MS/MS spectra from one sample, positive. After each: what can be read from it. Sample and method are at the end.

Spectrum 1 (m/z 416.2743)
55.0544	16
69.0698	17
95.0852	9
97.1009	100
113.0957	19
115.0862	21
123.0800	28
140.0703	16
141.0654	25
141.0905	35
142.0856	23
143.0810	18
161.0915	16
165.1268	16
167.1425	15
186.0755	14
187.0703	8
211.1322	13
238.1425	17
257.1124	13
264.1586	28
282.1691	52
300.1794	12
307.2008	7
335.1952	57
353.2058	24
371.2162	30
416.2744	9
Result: Tentative formulas, best first: C20H38N3O6+ (95% of fragment height). The first would be C20H37N3O6 as [M+H]+. If C20H38N3O6+: main product ions: 371.2162 C18H31N2O6+, 353.2058 C18H29N2O5+, 335.1952 C18H27N2O4+, 307.2008 C17H27N2O3+, 300.1794 C15H26NO5+, 282.1691 C15H24NO4+, 257.1124 C11H17N2O5+, 238.1425 C13H20NO3+, 211.1322 C12H19O3+, 187.0703 C7H11N2O4+, 186.0755 C8H12NO4+, 167.1425 C11H19O+, 165.1268 C11H17O+, 161.0915 C6H13N2O3+, 143.0810 C6H11N2O2+, 142.0856 C7H12NO2+, 141.0905 C8H13O2+, 141.0654 C6H9N2O2+, 140.0703 C7H10NO2+, 123.0800 C8H11O+, 115.0862 C5H11N2O+, 113.0957 C7H13O+, 97.1009 C7H13+, 95.0852 C7H11+, 69.0698 C5H9+, 55.0544 C4H7+. Losses from the precursor: C2H7N to 371.2162. Observed at 3.2 min.

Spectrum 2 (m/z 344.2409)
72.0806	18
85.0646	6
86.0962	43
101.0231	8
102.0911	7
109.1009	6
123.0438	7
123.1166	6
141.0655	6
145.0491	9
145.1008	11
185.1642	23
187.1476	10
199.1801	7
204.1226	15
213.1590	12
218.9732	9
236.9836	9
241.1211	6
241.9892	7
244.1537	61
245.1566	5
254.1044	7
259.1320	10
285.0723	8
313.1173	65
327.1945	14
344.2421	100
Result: Likely formula C18H33NO5 ([M+H]+, ion C18H34NO5+). This scan alone may not settle the call. (p = 0.75). Observed at 3.2 min.
Peaks: m/z 72.0806 C4H10N+; m/z 85.0646 C5H9O+; m/z 86.0962 C5H12N+; m/z 101.0231 C4H5O3+; m/z 102.0911 C5H12NO+; m/z 109.1009 C8H13+; m/z 123.0438 C7H7O2+; m/z 123.1166 C9H15+; m/z 145.0491 C6H9O4+; m/z 145.1008 C11H13+; m/z 187.1476 C14H19+; m/z 204.1226 C9H18NO4+; m/z 244.1537 C12H22NO4+; m/z 344.2421 precursor

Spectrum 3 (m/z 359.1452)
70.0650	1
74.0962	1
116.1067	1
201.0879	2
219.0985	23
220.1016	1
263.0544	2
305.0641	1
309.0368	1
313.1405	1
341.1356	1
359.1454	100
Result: Likely formula C18H24O6 ([M+Na]+, ion C18H24NaO6+). (p = 0.83). Observed at 3.2 min.
Peaks: m/z 201.0879 C11H14NaO2+; m/z 219.0985 C11H16NaO3+; m/z 313.1405 C17H22NaO4+ loss of CH2O2; m/z 341.1356 C18H22NaO5+ loss of H2O; m/z 359.1454 precursor

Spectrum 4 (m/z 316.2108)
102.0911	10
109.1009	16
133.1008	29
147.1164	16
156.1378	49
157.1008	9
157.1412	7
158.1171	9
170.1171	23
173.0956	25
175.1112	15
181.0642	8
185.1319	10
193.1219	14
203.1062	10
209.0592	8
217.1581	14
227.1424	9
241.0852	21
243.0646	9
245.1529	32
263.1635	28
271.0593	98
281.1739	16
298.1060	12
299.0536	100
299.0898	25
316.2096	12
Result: Best ion formula, uncertain: C16H30NO5+. This scan alone may not settle the call. Some main peaks are unassigned, so the spectrum may be mixed. Observed at 3.2 min.

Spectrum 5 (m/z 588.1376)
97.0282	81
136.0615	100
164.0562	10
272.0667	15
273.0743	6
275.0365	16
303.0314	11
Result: Tentative formulas, best first: C19H27N5NaO15+ (95% of fragment height). Low-mass fragments fit 164.0562 C6H6N5O+, 136.0615 C5H6N5+, 97.0282 C5H5O2+. Observed at 3.3 min.

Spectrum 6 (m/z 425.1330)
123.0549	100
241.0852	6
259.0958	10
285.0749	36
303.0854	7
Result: Tentative formulas, best first: C22H21N2O7+ (95% of fragment height). The first would be C22H20N2O7 as [M+H]+. If C22H21N2O7+: fragment formulas: 303.0854 C16H15O6+, 285.0749 C16H13O5+, 259.0958 C15H15O4+, 241.0852 C15H13O3+, 123.0549 C6H7N2O+. Observed at 3.3 min.

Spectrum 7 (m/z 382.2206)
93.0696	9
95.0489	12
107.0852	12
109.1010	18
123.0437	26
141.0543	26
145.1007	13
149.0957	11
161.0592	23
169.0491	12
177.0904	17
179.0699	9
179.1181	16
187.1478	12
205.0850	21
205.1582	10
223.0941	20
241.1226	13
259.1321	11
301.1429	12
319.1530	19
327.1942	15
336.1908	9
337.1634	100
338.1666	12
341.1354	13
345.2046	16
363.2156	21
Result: Best ion formula, uncertain: C20H32NO6+. This scan alone may not settle the call. (p = 0.86). Observed at 3.3 min.
Peaks: m/z 93.0696 C7H9+; m/z 95.0489 C6H7O+; m/z 107.0852 C8H11+; m/z 109.1010 C8H13+; m/z 123.0437 C7H7O2+; m/z 141.0543 C7H9O3+; m/z 145.1007 C11H13+; m/z 149.0957 C10H13O+; m/z 161.0592 C10H9O2+; m/z 169.0491 C8H9O4+; m/z 177.0904 C11H13O2+; m/z 179.0699 C10H11O3+; m/z 187.1478 C14H19+; m/z 205.0850 C12H13O3+; m/z 205.1582 C14H21O+; m/z 301.1429 C18H21O4+ loss of C2H11NO2; m/z 319.1530 C18H23O5+ loss of C2H9NO; m/z 337.1634 C18H25O6+ loss of C2H7N

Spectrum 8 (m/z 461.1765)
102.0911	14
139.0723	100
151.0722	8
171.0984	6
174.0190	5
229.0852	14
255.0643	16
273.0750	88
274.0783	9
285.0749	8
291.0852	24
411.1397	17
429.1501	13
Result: Losses from the precursor: CH4O to 429.1501. Low-mass fragments fit 102.0911 C5H12NO+. Observed at 3.3 min.

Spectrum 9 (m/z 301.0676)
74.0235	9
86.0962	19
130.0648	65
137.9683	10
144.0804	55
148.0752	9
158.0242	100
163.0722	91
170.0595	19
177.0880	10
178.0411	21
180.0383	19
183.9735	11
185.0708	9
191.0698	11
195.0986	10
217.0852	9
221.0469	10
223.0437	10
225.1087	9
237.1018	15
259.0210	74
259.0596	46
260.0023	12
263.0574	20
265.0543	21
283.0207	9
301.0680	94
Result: Losses from the precursor: C3H6 to 259.0210. Low-mass fragments fit 130.0648 C9H8N+, 86.0962 C5H12N+, 74.0235 C2H4NO2+. Observed at 3.3 min.

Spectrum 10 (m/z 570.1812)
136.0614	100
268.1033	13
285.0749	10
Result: Tentative formulas, best first: C26H28N5O10+ (95% of fragment height). Low-mass fragments fit 136.0614 C5H6N5+. Observed at 3.3 min.

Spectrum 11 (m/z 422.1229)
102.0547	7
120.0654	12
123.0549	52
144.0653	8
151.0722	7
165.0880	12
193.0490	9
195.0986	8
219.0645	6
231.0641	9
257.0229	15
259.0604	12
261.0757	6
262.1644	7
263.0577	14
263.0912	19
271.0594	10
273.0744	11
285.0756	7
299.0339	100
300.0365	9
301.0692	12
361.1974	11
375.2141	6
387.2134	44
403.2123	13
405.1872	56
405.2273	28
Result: Low-mass fragments fit 144.0653 C6H10NO3+, 123.0549 C6H7N2O+, 120.0654 C4H10NO3+, 102.0547 C4H8NO2+. Observed at 3.3 min.

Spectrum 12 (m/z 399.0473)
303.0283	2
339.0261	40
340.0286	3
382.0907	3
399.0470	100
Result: Likely formula C15H18Cl2N2O5 ([M+Na]+, ion C15H18Cl2N2NaO5+). Another ion of the same compound would help confirm this. (p = 0.76). Observed at 3.3 min.
Peaks: m/z 303.0283 C12H13Cl2N2O3+ loss of C3H5NaO2; m/z 339.0261 C13H14Cl2N2NaO3+ loss of C2H4O2; m/z 399.0470 precursor

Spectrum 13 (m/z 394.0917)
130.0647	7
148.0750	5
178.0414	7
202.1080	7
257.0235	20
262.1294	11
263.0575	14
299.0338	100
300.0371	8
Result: Likely formula C15H18Cl2N2O5 ([M+NH4]+, ion C15H22Cl2N3O5+). (p = 0.81). Observed at 3.3 min.
Peaks: m/z 130.0647 C9H8N+; m/z 148.0750 C9H10NO+; m/z 178.0414 C10H9ClN+; m/z 257.0235 C11H11Cl2N2O+; m/z 263.0575 C13H12ClN2O2+; m/z 299.0338 C13H13Cl2N2O2+ loss of C2H9NO3
Chance of each structure for C15H18Cl2N2O5 [M+NH4]+: CC(=O)Nc1ccc(C(O)C(COC(C)=O)NC(=O)C(Cl)Cl)cc1 (in silico): 0.20; other: 0.80

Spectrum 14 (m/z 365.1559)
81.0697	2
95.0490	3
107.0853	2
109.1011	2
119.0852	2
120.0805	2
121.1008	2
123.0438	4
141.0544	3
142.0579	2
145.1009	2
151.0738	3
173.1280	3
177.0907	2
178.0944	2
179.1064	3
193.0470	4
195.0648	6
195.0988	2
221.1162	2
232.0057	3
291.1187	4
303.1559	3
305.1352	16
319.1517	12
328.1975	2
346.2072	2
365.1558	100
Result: Tentative formulas, best first: C17H26NaO7+ (82% of fragment height). Losses from the precursor: CH2O2 to 319.1517, C2H4O2 to 305.1352. Low-mass fragments fit 173.1280 C8H17N2O2+, 145.1009 C11H13+, 141.0544 C7H9O3+, 123.0438 C7H7O2+, 120.0805 C8H10N+, 119.0852 C9H11+, 109.1011 C8H13+, 107.0853 C8H11+, 95.0490 C6H7O+, 81.0697 C6H9+. Observed at 3.3 min.

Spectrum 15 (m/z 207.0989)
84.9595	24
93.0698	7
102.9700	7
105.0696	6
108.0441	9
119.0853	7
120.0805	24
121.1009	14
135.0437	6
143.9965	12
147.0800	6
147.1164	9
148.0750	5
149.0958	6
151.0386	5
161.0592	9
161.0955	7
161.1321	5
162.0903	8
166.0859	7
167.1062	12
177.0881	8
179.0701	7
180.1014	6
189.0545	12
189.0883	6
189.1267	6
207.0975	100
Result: Losses from the precursor: H2O to 189.0883, CH2O to 177.0881. Low-mass fragments fit 166.0859 C9H12NO2+, 93.0698 C7H9+. Observed at 3.3 min.

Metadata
Organism or sample type: Alternaria
Acquired on: Q Exactive
Material: fungal culture extract
Extract: ethyl acetate
Method: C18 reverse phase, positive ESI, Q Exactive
Time: 3 weeks
Dataset: Chemical and Genetic Fungal Diversity
Accession: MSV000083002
